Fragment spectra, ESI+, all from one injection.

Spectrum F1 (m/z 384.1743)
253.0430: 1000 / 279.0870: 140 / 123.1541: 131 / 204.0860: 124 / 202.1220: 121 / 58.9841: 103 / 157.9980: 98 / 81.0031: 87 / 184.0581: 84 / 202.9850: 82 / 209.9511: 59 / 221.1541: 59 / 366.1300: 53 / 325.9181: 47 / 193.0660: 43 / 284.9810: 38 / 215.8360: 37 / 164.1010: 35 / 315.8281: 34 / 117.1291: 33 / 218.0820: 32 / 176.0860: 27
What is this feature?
Tentative composition C21H26N3O2S+. RT = 530 s.
Peaks:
  253.0430: C14H9N2OS+
  202.1220: C13H16NO+

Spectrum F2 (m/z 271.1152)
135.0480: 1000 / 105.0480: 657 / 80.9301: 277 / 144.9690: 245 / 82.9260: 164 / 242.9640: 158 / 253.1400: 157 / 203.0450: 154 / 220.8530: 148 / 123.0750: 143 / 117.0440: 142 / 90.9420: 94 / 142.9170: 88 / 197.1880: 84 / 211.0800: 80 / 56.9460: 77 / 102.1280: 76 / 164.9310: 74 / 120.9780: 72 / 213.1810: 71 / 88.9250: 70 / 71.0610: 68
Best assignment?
No confident formula. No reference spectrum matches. RT = 530 s

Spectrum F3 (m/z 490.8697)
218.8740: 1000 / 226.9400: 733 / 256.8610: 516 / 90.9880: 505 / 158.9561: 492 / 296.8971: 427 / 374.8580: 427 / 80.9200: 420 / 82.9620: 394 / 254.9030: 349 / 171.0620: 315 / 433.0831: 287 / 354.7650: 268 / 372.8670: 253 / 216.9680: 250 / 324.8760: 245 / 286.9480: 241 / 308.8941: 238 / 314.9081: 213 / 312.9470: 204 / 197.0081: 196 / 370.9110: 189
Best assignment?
Likely inorganic or metal-containing ion. RT = 530 s

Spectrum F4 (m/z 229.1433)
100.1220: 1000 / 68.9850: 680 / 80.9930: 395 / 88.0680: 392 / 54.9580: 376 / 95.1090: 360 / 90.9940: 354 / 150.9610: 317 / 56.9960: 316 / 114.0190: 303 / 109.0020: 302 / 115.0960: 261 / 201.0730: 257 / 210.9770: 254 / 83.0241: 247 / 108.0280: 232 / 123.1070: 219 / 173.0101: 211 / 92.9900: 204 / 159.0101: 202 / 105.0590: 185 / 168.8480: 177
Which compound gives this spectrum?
No confident formula. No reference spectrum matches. RT = 531 s

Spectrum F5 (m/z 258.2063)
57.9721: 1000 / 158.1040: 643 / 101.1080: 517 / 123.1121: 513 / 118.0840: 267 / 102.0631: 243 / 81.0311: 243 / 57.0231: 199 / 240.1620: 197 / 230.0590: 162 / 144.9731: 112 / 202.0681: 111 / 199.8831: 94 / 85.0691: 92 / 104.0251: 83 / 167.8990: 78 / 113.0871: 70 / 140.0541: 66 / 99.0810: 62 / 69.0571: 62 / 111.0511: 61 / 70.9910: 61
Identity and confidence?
Tentative composition C14H28NO3+. Much of the strong signal is not assigned to this ion. RT = 531 s

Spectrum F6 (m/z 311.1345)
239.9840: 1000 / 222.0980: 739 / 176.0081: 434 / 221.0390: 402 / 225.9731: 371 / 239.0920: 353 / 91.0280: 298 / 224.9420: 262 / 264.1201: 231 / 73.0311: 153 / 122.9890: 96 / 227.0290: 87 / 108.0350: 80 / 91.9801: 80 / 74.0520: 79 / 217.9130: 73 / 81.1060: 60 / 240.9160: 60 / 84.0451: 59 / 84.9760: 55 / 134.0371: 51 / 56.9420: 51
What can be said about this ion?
Likely siloxane background ion. A better scan would help confirm this. RT = 531 s

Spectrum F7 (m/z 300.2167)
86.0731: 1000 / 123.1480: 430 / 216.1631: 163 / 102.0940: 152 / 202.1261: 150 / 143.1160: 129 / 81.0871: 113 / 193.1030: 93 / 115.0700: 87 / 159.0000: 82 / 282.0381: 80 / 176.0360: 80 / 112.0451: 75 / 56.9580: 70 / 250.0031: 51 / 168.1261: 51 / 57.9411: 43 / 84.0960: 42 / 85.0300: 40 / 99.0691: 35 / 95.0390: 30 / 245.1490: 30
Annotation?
Tentative composition C16H30NO4+. RT = 531 s

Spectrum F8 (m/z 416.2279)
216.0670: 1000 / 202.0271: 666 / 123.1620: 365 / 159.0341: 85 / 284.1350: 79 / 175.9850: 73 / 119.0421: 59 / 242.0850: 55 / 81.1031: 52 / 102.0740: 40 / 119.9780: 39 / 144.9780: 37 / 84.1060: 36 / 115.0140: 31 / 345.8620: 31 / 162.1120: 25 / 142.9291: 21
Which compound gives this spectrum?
Ion formula C20H34NO8+; adduct and structure open. A better scan would help confirm this. RT = 531 s

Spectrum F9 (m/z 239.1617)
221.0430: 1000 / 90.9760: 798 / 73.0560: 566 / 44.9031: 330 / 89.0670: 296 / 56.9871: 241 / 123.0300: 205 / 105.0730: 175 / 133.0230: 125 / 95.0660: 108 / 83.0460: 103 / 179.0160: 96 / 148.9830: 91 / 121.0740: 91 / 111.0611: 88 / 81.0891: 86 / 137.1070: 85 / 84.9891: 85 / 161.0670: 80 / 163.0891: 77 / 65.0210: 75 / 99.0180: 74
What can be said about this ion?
No confident formula. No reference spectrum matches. RT = 531 s

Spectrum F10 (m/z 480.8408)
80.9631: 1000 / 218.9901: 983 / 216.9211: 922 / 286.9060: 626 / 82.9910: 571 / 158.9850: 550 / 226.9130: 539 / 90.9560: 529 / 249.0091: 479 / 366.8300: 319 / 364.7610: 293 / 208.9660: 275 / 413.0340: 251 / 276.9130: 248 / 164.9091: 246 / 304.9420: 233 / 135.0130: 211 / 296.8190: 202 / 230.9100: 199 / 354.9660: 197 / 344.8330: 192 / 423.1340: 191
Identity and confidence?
Likely inorganic or metal-containing ion. RT = 532 s

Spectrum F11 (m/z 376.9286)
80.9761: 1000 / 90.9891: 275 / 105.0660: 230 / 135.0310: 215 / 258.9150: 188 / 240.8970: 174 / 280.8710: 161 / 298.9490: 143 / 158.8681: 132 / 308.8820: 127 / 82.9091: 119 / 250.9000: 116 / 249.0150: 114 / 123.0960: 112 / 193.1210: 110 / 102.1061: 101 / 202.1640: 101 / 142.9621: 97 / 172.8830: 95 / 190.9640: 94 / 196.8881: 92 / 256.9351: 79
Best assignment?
Likely inorganic or metal-containing ion. RT = 532 s

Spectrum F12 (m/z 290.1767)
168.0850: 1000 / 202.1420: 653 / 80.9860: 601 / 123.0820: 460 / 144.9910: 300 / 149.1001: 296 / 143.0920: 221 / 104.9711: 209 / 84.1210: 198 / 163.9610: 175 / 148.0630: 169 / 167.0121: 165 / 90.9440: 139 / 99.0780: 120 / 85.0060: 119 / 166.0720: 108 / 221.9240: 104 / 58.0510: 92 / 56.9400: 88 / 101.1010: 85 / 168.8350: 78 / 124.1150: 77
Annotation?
No confident formula. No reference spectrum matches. RT = 532 s

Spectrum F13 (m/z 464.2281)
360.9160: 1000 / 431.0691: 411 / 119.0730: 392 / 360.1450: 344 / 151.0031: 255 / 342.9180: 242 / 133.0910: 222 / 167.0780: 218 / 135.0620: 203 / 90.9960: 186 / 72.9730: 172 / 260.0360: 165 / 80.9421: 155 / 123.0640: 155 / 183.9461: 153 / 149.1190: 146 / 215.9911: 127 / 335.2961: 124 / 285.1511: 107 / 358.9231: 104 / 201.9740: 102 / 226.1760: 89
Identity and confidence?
Tentative composition C24H34NO8+. Much of the strong signal is not assigned to this ion. RT = 532 s

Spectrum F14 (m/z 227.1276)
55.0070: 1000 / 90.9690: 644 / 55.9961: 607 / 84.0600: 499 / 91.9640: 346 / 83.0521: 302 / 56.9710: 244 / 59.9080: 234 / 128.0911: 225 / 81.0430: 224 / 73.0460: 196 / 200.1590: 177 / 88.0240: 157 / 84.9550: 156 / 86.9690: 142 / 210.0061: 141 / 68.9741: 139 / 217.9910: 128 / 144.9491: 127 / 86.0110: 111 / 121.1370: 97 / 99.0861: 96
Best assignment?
Ion formula C12H19O4+; adduct and structure open. A better scan would help confirm this. Much of the strong signal is not assigned to this ion. RT = 532 s

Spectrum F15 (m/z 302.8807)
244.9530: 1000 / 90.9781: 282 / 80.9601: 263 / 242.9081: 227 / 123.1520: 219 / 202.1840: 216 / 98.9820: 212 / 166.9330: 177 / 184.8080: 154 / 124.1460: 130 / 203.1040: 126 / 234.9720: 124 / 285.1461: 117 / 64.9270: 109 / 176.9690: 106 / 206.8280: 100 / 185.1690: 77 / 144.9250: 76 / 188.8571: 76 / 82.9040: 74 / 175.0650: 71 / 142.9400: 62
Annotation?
Likely inorganic or metal-containing ion. RT = 532 s

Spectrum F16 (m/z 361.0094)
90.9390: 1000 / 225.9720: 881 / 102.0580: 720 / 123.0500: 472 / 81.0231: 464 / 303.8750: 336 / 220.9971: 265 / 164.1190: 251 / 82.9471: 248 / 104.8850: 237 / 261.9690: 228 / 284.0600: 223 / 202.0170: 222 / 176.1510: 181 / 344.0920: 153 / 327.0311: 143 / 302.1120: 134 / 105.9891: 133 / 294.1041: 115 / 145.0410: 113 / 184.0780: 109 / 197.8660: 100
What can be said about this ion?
Likely inorganic or metal-containing ion. A better scan would help confirm this. RT = 532 s

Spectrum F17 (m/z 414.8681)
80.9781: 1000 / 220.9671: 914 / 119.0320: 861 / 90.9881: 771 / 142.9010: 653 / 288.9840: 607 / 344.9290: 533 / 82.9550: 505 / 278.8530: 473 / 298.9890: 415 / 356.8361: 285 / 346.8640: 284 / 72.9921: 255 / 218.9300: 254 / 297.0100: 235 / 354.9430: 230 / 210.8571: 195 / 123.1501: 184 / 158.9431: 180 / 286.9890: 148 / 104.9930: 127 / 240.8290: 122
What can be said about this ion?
Likely inorganic or metal-containing ion. A better scan would help confirm this. RT = 533 s

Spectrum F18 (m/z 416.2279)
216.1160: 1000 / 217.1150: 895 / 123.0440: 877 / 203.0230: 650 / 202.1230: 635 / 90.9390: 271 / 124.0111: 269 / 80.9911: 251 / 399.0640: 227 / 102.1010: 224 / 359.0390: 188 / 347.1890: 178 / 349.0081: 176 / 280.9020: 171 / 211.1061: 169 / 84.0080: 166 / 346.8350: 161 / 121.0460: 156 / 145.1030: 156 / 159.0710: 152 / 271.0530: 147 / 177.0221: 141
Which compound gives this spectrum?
Ion formula C20H34NO8+; adduct and structure open. A better scan would help confirm this. Much of the strong signal is not assigned to this ion. RT = 533 s

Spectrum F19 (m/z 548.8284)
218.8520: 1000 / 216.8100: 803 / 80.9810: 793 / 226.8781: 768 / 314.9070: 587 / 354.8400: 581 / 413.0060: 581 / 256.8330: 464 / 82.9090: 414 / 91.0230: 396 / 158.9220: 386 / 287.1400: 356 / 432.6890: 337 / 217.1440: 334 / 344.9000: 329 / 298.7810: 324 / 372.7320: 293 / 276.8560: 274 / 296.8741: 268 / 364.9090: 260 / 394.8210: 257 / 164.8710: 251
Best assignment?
Likely inorganic or metal-containing ion. RT = 533 s

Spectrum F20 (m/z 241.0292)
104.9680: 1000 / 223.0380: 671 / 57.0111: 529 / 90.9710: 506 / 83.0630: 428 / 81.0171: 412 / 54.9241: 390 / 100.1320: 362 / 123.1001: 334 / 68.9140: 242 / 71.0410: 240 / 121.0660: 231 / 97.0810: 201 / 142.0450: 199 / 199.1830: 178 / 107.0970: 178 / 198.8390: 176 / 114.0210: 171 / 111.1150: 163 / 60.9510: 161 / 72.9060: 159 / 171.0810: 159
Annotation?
Tentative composition C12H10NaO2S+. This ion alone may not settle the call. Much of the strong signal is not assigned to this ion. RT = 534 s

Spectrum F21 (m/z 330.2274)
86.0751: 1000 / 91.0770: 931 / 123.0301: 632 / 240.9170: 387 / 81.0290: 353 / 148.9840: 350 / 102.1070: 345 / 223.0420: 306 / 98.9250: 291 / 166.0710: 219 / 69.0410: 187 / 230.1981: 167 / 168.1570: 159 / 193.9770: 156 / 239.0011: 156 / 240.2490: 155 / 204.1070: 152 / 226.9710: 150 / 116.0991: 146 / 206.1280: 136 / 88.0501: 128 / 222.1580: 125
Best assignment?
Tentative composition C17H32NO5+. A better scan would help confirm this. Much of the strong signal is not assigned to this ion. RT = 534 s

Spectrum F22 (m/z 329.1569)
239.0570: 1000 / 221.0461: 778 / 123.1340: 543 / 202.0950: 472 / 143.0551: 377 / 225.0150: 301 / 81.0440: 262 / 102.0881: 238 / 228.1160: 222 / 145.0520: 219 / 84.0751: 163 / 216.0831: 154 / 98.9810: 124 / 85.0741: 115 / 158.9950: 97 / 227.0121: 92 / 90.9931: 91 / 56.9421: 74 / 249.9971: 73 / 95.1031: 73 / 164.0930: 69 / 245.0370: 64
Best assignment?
No confident formula. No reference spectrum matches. RT = 534 s

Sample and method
Organism: Homo sapiens
Acquired on: Orbitrap Eclipse
Run details: material: plasma (NIST SRM 1950 reference material); method: MS/MS in quadrupole linear ion trap
Title: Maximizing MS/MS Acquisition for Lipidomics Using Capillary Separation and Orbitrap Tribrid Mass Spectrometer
Keywords: lipidomics, nanoLC, tribrid instrument
Repository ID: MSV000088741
